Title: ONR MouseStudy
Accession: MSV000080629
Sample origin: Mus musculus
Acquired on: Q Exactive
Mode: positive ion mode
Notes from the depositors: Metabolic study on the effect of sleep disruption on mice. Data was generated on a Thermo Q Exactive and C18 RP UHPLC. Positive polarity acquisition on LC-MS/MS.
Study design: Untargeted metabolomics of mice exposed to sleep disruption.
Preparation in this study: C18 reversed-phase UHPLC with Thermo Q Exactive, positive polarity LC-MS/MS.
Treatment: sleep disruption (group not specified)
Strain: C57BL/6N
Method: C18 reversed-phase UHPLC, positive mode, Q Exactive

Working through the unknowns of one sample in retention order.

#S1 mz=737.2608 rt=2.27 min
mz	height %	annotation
85.0284	9.0	C4H5O2+
121.0650	5.9	C8H9O+
137.0597	30.0
140.0683	57.6
151.0393	47.8	C8H7O3+
153.0546	20.4	C8H9O3+
165.0549	100.0	C9H9O3+
166.0582	8.4
167.0706	42.9	C9H11O3+
225.0764	31.5	C11H13O5+
271.0962	6.3	C16H15O4+
575.2117	54.2
576.2153	12.2
737.2610	64.9	C33H46NaO17+ (precursor)
Annotation: Tentative composition C33H46NaO17+. Another ion of the same compound would help confirm this.

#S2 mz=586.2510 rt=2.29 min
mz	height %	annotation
93.0335	11.5	C6H5O+
121.0648	15.0	C8H9O+
125.0598	8.4	C7H9O2+
149.0599	39.9	C9H9O2+
153.0910	13.8	C9H13O2+
161.0596	10.2	C10H9O2+
167.0704	14.2	C9H11O3+
177.0546	33.5	C10H9O3+
181.0860	29.8	C10H13O3+
191.0702	18.5	C11H11O3+
193.0859	7.8	C11H13O3+
209.0809	100.0	C11H13O4+
210.0841	9.7
235.0970	11.7	C13H15O4+
Annotation: [M+NH4]+ of C27H36O13; a weak lead is Citrusin B, COc1cc(C(O)C(CO)Oc2c(OC)cc(C=CCO)cc2OC)ccc1OC1OC(CO)C(O)C(O)C1O or something close to it.
Candidates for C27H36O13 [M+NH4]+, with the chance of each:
  Citrusin B, COc1cc(C(O)C(CO)Oc2c(OC)cc(C=CCO)cc2OC)ccc1OC1OC(CO)C(O)C(O)C1O, p=0.30
  Guaiacylglycerol beta-sinapyl ether 7-O-glucoside, COc1cc(C(OC2OC(CO)C(O)C(O)C2O)C(CO)Oc2c(OC)cc(C=CCO)cc2OC)ccc1O, p=0.11
  COc1cc(C(O)C(CO)Oc2c(OC)cc(C=CCOC3OC(CO)C(O)C(O)C3O)cc2OC)ccc1O, p=0.03
  other, p=0.56

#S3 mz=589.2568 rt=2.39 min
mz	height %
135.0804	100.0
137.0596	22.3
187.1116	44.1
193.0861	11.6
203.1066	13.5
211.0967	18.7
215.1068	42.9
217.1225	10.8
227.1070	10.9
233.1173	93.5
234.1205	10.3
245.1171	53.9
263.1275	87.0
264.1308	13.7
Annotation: No formula scored well. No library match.

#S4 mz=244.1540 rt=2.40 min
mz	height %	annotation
59.0496	27.6	C3H7O+
95.0491	24.9	C6H7O+
109.0285	25.5	C6H5O2+
121.1012	50.0	C9H13+
123.0440	31.9	C7H7O2+
139.1118	25.3	C9H15O+
141.0545	100.0	C7H9O3+
155.0703	36.5	C8H11O3+ loss of C4H11NO
163.1118	36.4	C11H15O+ loss of CH7NO3
171.0652	68.2	C8H11O4+ loss of C4H11N
185.0809	32.9	C9H13O4+ loss of C3H9N
213.0757	82.9
227.0917	47.4
227.1271	29.1	C12H19O4+ loss of NH3
Annotation: Ion C12H22NO4+, likely [M+NH4]+ of C12H18O4; structure open.

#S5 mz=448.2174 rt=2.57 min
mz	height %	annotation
57.0339	6.7	C3H5O+
71.0494	62.0	C4H7O+
83.0493	6.3	C5H7O+
85.0285	100.0	C4H5O2+
111.0441	4.8	C6H7O2+
127.0389	5.3	C6H7O3+
129.0546	51.8	C6H9O3+
145.0497	4.1	C6H9O4+
147.0445	4.3	C9H7O2+
147.0651	14.3	C6H11O4+
161.0597	6.6	C10H9O2+
164.0918	7.0	C6H14NO4+
165.0546	4.0
179.0704	11.1	C10H11O3+
Annotation: [M+NH4]+ of C20H30O10; a weak lead is CC1OC(OC2C(O)C(CO)OC(OCCc3ccccc3)C2O)C(O)C(O)C1O or something close to it.
Candidates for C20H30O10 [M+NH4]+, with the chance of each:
  2-Phenylethyl D-rutinoside, CC1OC(OCC2OC(OCCc3ccccc3)C(O)C(O)C2O)C(O)C(O)C1O, p=0.30
  CC1OC(OC2C(O)C(CO)OC(OCCc3ccccc3)C2O)C(O)C(O)C1O, p=0.05
  CC1OC(OC2C(OCCc3ccccc3)OC(CO)C(O)C2O)C(O)C(O)C1O, p=0.04
  other, p=0.61

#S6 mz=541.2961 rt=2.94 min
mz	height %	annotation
121.0648	37.0	C8H9O+
137.0596	29.8
151.0391	13.0	C8H7O3+
151.0754	7.2	C9H11O2+
161.0594	6.6	C10H9O2+
165.0547	14.2	C9H9O3+
167.0703	7.1	C9H11O3+
181.0496	6.6	C9H9O4+
193.0850	8.9	C11H13O3+
195.0989	10.7	C9H16NaO3+
361.2345	19.0	C20H34NaO4+
363.2502	33.9	C20H36NaO4+
364.2540	7.9
541.2977	100.0	C26H46NaO10+ (precursor)
Annotation: Tentative composition C26H46NaO10+. Another ion of the same compound would help confirm this.

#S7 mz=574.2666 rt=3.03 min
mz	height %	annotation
121.0283	71.8	C7H5O2+
122.0316	27.3
137.0597	100.0
151.0391	50.5	C8H7O3+
151.0753	37.1	C9H11O2+
161.0596	41.4	C10H9O2+
165.0546	39.2	C9H9O3+
175.0751	21.4	C11H11O2+
181.0495	53.6	C9H9O4+
189.0911	44.5	C12H13O2+
207.1015	29.3	C12H15O3+
219.1015	60.5	C13H15O3+
297.1118	20.6	C18H17O4+
397.1646	65.5	C23H25O6+
Annotation: Tentative composition C30H40NO10+. A better scan would help confirm this.
Candidates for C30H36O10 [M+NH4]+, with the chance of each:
  COc1cc(C(O)C(CO)Oc2ccc(C3Oc4c(OC)cc(CCCO)cc4C3CO)cc2OC)ccc1O, p=0.12
  other, p=0.88

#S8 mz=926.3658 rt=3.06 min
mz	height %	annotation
95.0492	14.0	C6H7O+
123.0439	11.3	C7H7O2+
137.0597	33.9
151.0390	73.0	C8H7O3+
151.0751	9.9	C9H11O2+
161.0596	17.6	C10H9O2+
165.0546	100.0	C9H9O3+
193.0494	21.8	C10H9O4+
211.0599	8.7	C10H11O5+
219.1016	15.8	C13H15O3+
225.0758	41.4	C11H13O5+
311.1270	20.7	C19H19O4+
331.1537	11.2	C19H23O5+
343.1540	32.4	C20H23O5+
Annotation: [M+NH4]+ of C43H56O21; a weak lead is CC=C1C(OC2OC(CO)C(O)C(O)C2O)OC=C(C(=O)OC)C1CC(=O)OCC1OC(Oc2ccc(C3Oc4c(OC)cc(CCCO)cc4C3CO)cc2OC)C(O)C(O)C1O or something close to it.
Candidates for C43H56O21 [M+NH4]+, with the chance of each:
  CC=C1C(OC2OC(CO)C(O)C(O)C2O)OC=C(C(=O)OC)C1CC(=O)OCC1OC(Oc2ccc(C3Oc4c(OC)cc(CCCO)cc4C3CO)cc2OC)C(O)C(O)C1O, p=0.13
  other, p=0.87
